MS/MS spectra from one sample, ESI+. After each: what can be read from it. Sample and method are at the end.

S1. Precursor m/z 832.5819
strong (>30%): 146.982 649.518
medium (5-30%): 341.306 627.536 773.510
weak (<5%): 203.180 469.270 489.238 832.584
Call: A weak lead: PC 38:4, C46H84NO8P, [M+Na]+. RT = 20.6 min.
Annotated peaks: 832.584 C46H84NNaO8P+ precursor; 773.510 C43H75NaO8P+ loss of C3H9N; 627.536 C41H71O4+; 489.238 C25H39NaO6P+; 341.306 C21H41O3+; 146.982 C2H5NaO4P+

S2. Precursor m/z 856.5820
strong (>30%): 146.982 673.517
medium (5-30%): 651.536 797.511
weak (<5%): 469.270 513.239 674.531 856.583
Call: A weak lead: PC 40:6, C48H84NO8P, [M+Na]+. RT = 20.2 min.
Annotated peaks: 856.583 C48H84NNaO8P+ precursor; 797.511 C45H75NaO8P+ loss of C3H9N; 146.982 C2H5NaO4P+

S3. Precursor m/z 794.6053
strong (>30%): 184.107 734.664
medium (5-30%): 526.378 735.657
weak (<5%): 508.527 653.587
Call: Ion formula probably C46H85NO7P+. This scan alone may not settle the call. Some main peaks are unassigned, so the spectrum may be mixed. RT = 21.5 min

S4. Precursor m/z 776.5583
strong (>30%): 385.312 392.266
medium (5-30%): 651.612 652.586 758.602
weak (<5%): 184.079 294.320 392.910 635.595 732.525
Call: Ion formula probably C45H79NO7P+. This scan alone may not settle the call. RT = 21.5 min

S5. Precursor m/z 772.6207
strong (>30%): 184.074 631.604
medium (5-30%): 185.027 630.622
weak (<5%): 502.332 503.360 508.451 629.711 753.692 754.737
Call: Ion formula probably C44H87NO7P+. Class: Glycerophospholipids. RT = 21.7 min.
Annotated peaks: 631.604 C42H79O3+; 184.074 C5H15NO4P+

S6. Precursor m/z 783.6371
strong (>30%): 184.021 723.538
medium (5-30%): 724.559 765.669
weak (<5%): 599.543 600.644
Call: Ion formula probably C45H88N2O6P+. This scan alone may not settle the call. Some main peaks are unassigned, so the spectrum may be mixed. RT = 20.8 min

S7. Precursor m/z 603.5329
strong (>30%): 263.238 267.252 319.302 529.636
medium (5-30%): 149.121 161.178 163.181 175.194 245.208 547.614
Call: Ion formula probably C39H71O4+. RT = 21.4 min

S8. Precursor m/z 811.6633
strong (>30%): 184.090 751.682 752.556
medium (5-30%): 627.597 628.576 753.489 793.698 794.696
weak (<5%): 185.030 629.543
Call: Ion formula probably C45H93N2NaO6P+. This scan alone may not settle the call. RT = 22.1 min

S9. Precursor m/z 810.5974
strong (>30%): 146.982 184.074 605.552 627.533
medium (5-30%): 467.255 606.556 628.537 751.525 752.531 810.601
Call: Ion formula C44H86NNaO8P+; adduct and structure open. This scan alone may not settle the call. RT = 22.0 min.
Annotated peaks: 810.601 C44H86NNaO8P+ precursor; 751.525 C41H77NaO8P+ loss of C3H9N; 605.552 C39H73O4+; 467.255 C23H41NaO6P+; 146.982 C2H5NaO4P+

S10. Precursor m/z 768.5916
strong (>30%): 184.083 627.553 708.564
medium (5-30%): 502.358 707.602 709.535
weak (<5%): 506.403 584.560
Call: Ion formula probably C44H83NO7P+. This scan alone may not settle the call. RT = 20.2 min

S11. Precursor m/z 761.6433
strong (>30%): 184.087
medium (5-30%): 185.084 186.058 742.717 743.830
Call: Ion formula probably C43H88N2O6P+. The selected precursor is its M+2 isotope peak. RT = 22.1 min

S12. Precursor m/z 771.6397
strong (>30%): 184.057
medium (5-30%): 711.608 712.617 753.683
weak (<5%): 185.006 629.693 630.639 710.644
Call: Ion formula probably C44H88N2O6P+. This scan alone may not settle the call. Some main peaks are unassigned, so the spectrum may be mixed. RT = 21.6 min

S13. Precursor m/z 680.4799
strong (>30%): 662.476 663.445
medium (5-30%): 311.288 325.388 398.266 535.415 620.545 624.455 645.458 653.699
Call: Ion formula probably C42H67NO4P+. This ion alone may not settle the call. RT = 21.1 min

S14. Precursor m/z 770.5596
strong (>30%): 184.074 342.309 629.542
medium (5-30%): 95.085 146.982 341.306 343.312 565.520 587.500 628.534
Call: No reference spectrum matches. No confident formula. Precursor loses C2H8NO4P to 629.542. Fragments with one fitting formula: 95.085 C7H11+. RT = 21.1 min

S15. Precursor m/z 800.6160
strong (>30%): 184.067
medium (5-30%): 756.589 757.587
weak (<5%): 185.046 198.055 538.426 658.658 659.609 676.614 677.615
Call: Ion formula probably C45H87NO8P+. This scan alone may not settle the call. Some main peaks are unassigned, so the spectrum may be mixed. RT = 21.6 min

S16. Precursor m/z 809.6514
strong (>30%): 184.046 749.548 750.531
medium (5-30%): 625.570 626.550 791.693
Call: Ion formula probably C47H90N2O6P+. This scan alone may not settle the call. Some main peaks are unassigned, so the spectrum may be mixed. RT = 21.2 min

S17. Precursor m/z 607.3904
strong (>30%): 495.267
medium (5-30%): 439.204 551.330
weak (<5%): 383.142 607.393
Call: C38H56O4P+; most likely C38H55O4P as [M+H]+. No structure assigned. Class: Organic phosphoric acids and derivatives. RT = 21.1 min.
Annotated peaks: 607.393 C38H56O4P+ precursor; 551.330 C34H48O4P+ loss of C4H8; 495.267 C30H40O4P+; 439.204 C26H32O4P+
Possible structures for C38H55O4P [M+H]+ (probability): CC(C)(C)c1ccc(OP(=O)(Oc2ccc(C(C)(C)C)cc2C(C)(C)C)Oc2ccc(C(C)(C)C)cc2C(C)(C)C)cc1 (in silico), p=16%; (2-tert-butylphenyl) bis(2,4-ditert-butylphenyl) phosphate, CC(C)(C)c1ccc(OP(=O)(Oc2ccccc2C(C)(C)C)Oc2ccc(C(C)(C)C)cc2C(C)(C)C)c(C(C)(C)C)c1, p=4%; not listed, p=80%

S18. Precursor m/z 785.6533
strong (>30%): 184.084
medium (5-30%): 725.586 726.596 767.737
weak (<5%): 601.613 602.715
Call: Likely the lipid SM 40:2;O2 (C45H89N2O6P, [M+H]+). RT = 22.0 min.
Annotated peaks: 725.586 C43H82O6P+ loss of C2H8N2; 184.084 C8H12N2O3+•

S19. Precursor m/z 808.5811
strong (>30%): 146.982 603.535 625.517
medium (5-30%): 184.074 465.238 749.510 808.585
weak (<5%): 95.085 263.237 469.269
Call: Ion formula probably C44H84NNaO8P+. Class: Glycerophospholipids. RT = 21.0 min.
Annotated peaks: 808.585 C44H84NNaO8P+ precursor; 749.510 C41H75NaO8P+ loss of C3H9N; 465.238 C23H39NaO6P+; 146.982 C2H5NaO4P+

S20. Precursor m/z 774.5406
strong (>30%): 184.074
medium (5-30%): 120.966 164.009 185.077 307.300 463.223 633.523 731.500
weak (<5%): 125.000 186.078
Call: Ion formula probably C43H78NNaO7P+. Class: Glycerophospholipids. This scan alone may not settle the call. RT = 21.9 min.
Annotated peaks: 731.500 C41H73NaO7P+ loss of C2H5N; 463.223 C23H37NaO6P+; 307.300 C21H39O+; 164.009 C2H8NNaO4P+

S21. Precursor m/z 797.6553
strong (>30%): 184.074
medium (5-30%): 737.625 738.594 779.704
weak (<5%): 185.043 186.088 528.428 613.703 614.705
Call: Ion formula probably C46H90N2O6P+. This scan alone may not settle the call. RT = 21.5 min.
Annotated peaks: 738.594 C44H83O6P+•; 184.074 C5H15NO4P+

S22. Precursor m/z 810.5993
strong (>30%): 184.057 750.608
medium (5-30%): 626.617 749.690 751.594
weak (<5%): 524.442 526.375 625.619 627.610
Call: Ion formula probably C46H85NO8P+. RT = 20.8 min

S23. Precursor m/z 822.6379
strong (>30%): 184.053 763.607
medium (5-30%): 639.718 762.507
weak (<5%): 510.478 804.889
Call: A weak lead: PC 40:3, C48H90NO8P, [M+H-H2O]+. RT = 21.9 min

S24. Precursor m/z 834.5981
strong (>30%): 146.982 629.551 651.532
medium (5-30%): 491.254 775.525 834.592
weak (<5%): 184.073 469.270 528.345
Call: Ion formula probably C46H86NNaO8P+. Class: Glycerophospholipids. RT = 21.3 min.
Annotated peaks: 834.592 C46H86NNaO8P+ precursor; 775.525 C43H77NaO8P+ loss of C3H9N; 491.254 C25H41NaO6P+; 146.982 C2H5NaO4P+

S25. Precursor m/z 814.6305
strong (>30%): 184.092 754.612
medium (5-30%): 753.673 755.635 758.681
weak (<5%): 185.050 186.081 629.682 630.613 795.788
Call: Ion formula probably C46H89NO8P+. This scan alone may not settle the call. Some main peaks are unassigned, so the spectrum may be mixed. RT = 22.1 min

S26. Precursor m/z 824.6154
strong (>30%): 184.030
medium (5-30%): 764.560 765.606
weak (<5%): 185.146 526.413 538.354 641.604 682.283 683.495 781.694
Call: Ion formula probably C47H87NO8P+. RT = 21.5 min

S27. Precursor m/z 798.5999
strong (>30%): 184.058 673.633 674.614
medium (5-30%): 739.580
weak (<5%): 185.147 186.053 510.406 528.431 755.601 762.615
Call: Ion formula probably C45H85NO8P+. This scan alone may not settle the call. RT = 20.2 min

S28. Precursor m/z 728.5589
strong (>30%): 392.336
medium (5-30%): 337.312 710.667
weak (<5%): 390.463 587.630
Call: Ion formula probably C41H79NO7P+. RT = 22.1 min

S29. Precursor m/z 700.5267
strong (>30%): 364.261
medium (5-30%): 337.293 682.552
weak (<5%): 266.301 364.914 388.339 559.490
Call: C39H75NO7P+; most likely C39H74NO7P as [M+H]+. No structure assigned. Class: Glycerophospholipids. This scan alone may not settle the call. RT = 20.5 min.
Annotated peaks: 364.261 C18H39NO4P+

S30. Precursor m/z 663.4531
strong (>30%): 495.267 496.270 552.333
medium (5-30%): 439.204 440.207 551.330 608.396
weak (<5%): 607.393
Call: [M+H]+ of C42H63O4P, probably Tris(2,4-di-tert-butylphenyl)phosphate, CC(C)(C)c1ccc(OP(=O)(Oc2ccc(C(C)(C)C)cc2C(C)(C)C)Oc2ccc(C(C)(C)C)cc2C(C)(C)C)c(C(C)(C)C)c1. RT = 21.1 min

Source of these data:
Source: Homo sapiens
MS platform: LTQ Velos ETD
Study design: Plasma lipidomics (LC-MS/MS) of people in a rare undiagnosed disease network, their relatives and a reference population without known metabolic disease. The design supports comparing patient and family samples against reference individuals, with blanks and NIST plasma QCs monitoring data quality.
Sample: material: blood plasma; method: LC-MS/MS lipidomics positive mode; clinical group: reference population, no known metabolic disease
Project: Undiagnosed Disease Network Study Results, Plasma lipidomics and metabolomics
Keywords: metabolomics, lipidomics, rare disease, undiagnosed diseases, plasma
